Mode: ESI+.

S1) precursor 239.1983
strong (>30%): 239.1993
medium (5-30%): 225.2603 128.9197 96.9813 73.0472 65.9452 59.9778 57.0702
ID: The ion is C13H28NaO2+. This ion alone may not settle the call. Retention time: 4.6 min. Energy setting: 35.

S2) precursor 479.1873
strong (>30%): 204.0873 [C8H14NO5+] 138.0555 [C7H8NO2+]
medium (5-30%): 361.0268 237.0798 186.0766 [C8H12NO4+] 168.0659 [C8H10NO3+] 144.0658 [C6H10NO3+] 126.0553 [C6H8NO2+] 98.0605 [C5H8NO+] 73.0471
weak (<5%): 297.8387 227.0402 225.0618 [C7H13O8+] 214.9182 143.0033 91.0577 85.9907 62.0712 59.0691
ID: [M+H-H2O]+ of C19H32N2O13; probably (NAG)(NAM)-None, CC(=O)NC1C(OC2C(CO)OC(O)C(NC(C)=O)C2OC(C)C(=O)O)OC(CO)C(O)C1O or a near isomer. Class: Organooxygen compounds. Retention time: 4.6 min. Energy setting: 35.
Candidates, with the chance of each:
- (NAG)(NAM)-None, CC(=O)NC1C(OC2C(CO)OC(O)C(NC(C)=O)C2OC(C)C(=O)O)OC(CO)C(O)C1O as [M+H-H2O]+ 0.47
- (NAG)(anNAM)-None, CC(=O)NC1C(OC2C3COC(O3)C(NC(C)=O)C2OC(C)C(=O)O)OC(CO)C(O)C1O as [M+H]+ 0.07
- beta-MurNAc-(1->4)-GlcpNAc, CC(=O)NC1C(O)OC(CO)C(OC2OC(CO)C(O)C(OC(C)C(=O)O)C2NC(C)=O)C1O as [M+H-H2O]+ 0.07
- CC(=O)NC1C(OC(=O)C(C)OC2C(O)C(CO)OC(O)C2NC(C)=O)OC(CO)C(O)C1O as [M+H-H2O]+ 0.03
- not listed 0.36

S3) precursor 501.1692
strong (>30%): 501.1710 [precursor]
medium (5-30%): 429.1501 [C16H26N2NaO10+ (C3H4O2 lost)] 385.3668 298.0908 [C11H17NNaO7+] 294.6930 276.8675 256.7245 226.0695 [C8H13NNaO5+]
ID: Tentatively (NAG)(anNAM)-None, CC(=O)NC1C(OC2C3COC(O3)C(NC(C)=O)C2OC(C)C(=O)O)OC(CO)C(O)C1O or a related isomer (C19H30N2O12, [M+Na]+). This scan alone may not settle the call. Retention time: 4.6 min. Energy setting: 35.
Candidates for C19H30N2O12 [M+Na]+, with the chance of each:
- (NAG)(anNAM)-None, CC(=O)NC1C(OC2C3COC(O3)C(NC(C)=O)C2OC(C)C(=O)O)OC(CO)C(O)C1O 0.28
- not listed 0.72

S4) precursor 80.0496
strong (>30%): 80.0499 [precursor]
medium (5-30%): 63.9980 53.0388 [C4H5+ (HCN lost)]
ID: Best ion formula, uncertain: C5H6N+. Retention time: 4.6 min. Energy setting: 35.

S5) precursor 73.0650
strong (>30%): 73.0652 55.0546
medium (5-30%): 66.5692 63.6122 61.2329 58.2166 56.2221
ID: The ion is C4H9O+. This scan alone may not settle the call. Retention time: 4.6 min. Energy setting: 35.

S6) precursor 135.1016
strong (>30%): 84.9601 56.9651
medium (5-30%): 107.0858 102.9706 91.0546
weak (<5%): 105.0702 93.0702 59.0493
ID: Best ion formula, uncertain: C6H15O3+. Much of the strong signal is not assigned to this ion. The spectrum may be mixed. Retention time: 4.6 min. Energy setting: 35.

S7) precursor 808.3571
strong (>30%): 302.1355 [C12H20N3O6+] 239.1037 [C11H15N2O4+] 173.0927 [C7H13N2O3+] 128.0710 [C6H10NO2+]
medium (5-30%): 790.3475 [C32H52N7O16+ (H2O lost)] 605.2813 [C24H41N6O12+] 516.2332 [C21H34N5O10+] 430.9542 373.1734 334.4153 333.1775 [C13H25N4O6+] 329.3877 322.8657 262.8667 213.0968 143.1594 138.0552 [C7H8NO2+] 58.0534
ID: Tentatively CC(=O)NC1C(O)OC(CO)C(O)C1OC(C)C(=O)NC(C)C(=O)NC(CCC(=O)NC(CCCC(N)C(=O)O)C(=O)NC(C)C(=O)NC(C)C(=O)O)C(=O)O or a related isomer (C32H53N7O17, [M+H]+). Retention time: 4.6 min. Energy setting: 35.
Candidates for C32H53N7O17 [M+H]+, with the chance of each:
- CC(=O)NC1C(O)OC(CO)C(O)C1OC(C)C(=O)NC(C)C(=O)NC(CCC(=O)NC(CCCC(N)C(=O)O)C(=O)NC(C)C(=O)NC(C)C(=O)O)C(=O)O 0.59
- not listed 0.41

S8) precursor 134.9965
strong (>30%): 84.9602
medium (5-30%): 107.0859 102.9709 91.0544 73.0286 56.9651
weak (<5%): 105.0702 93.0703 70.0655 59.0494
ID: Likely inorganic or metal-containing ion. The spectrum may be mixed. Retention time: 4.6 min. Energy setting: 35.

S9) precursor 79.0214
strong (>30%): 79.0216 [precursor] 63.9981
medium (5-30%): 72.1042 66.8391 63.7106 61.0109 [C2H5S+ (H2O lost)] 53.0649
ID: Best ion formula, uncertain: C2H7OS+. Retention time: 4.6 min. Energy setting: 35.
Candidates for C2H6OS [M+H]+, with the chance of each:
- Dimethyl sulfoxide, C[S+](C)[O-] 0.07
- 2-Mercaptoethanol, OCCS 0.04
- not listed 0.89

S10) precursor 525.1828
strong (>30%): 120.0448 [C7H6NO+]
medium (5-30%): 388.1364 [C15H22N3O9+] 343.1151 [C14H19N2O8+] 259.0928 [C10H15N2O6+] 241.0827 [C10H13N2O5+] 214.0715 [C9H12NO5+] 168.0660 [C8H10NO3+]
weak (<5%): 525.1823 [precursor] 453.0591 228.8251 215.1663 92.0497 [C6H6N+]
ID: [M+H]+ of C22H28N4O11; best candidate, uncertain: Nc1ccc(C(=O)NC(CCC(=O)NC(CCC(=O)NC(CCC(=O)O)C(=O)O)C(=O)O)C(=O)O)cc1. Class: Carboxylic acids and derivatives. Retention time: 4.7 min. Energy setting: 35.
Candidates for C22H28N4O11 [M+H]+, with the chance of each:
- Nc1ccc(C(=O)NC(CCC(=O)NC(CCC(=O)NC(CCC(=O)O)C(=O)O)C(=O)O)C(=O)O)cc1 0.69
- not listed 0.31

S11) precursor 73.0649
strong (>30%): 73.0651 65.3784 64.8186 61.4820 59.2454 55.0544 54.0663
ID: Likely formula C4H8O ([M+H]+, ion C4H9O+). Much of the strong signal is not assigned to this ion. Retention time: 4.7 min. Energy setting: 35.

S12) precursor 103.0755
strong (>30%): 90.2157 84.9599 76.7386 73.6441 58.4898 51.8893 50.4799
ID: Best ion formula, uncertain: C5H11O2+. This scan alone may not settle the call. Much of the strong signal is not assigned to this ion. Retention time: 4.7 min. Energy setting: 35.

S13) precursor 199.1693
strong (>30%): 69.0703 [C5H9+]
medium (5-30%): 111.1173 [C8H15+ (C4H8O2 lost)] 83.0858 [C6H11+] 74.0968 55.0546 [C4H7+]
weak (<5%): 184.9698 168.9745 67.0546 57.0701 [C4H9+]
ID: Likely formula C12H22O2 ([M+H]+, ion C12H23O2+). Retention time: 4.7 min. Energy setting: 35.

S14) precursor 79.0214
strong (>30%): 79.0216 [precursor] 63.9981
medium (5-30%): 62.0188 61.0109 [C2H5S+ (H2O lost)] 60.0601 56.6759 55.5568 55.0900 52.5012 50.4979 50.2401
ID: [M+H]+ of C2H6OS: Dimethyl sulfoxide, C[S+](C)[O-]. Retention time: 4.7 min. Energy setting: 35.
Candidates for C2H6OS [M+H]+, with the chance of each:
- Dimethyl sulfoxide, C[S+](C)[O-] 0.90
- not listed 0.10

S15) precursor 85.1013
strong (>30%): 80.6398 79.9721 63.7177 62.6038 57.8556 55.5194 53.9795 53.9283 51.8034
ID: Best ion formula, uncertain: C6H13+. Much of the strong signal is not assigned to this ion. The spectrum may be mixed. Retention time: 4.7 min. Energy setting: 35.

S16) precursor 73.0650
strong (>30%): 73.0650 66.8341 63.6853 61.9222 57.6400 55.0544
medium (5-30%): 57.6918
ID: Likely formula C4H8O ([M+H]+, ion C4H9O+). Retention time: 4.8 min. Energy setting: 35.

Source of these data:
Organism or sample type: Vibrio cholerae
MS platform: Thermo Fusion Orbitrap
Method: rp pos
Material: bacterial cells
Strain: N16961 background
This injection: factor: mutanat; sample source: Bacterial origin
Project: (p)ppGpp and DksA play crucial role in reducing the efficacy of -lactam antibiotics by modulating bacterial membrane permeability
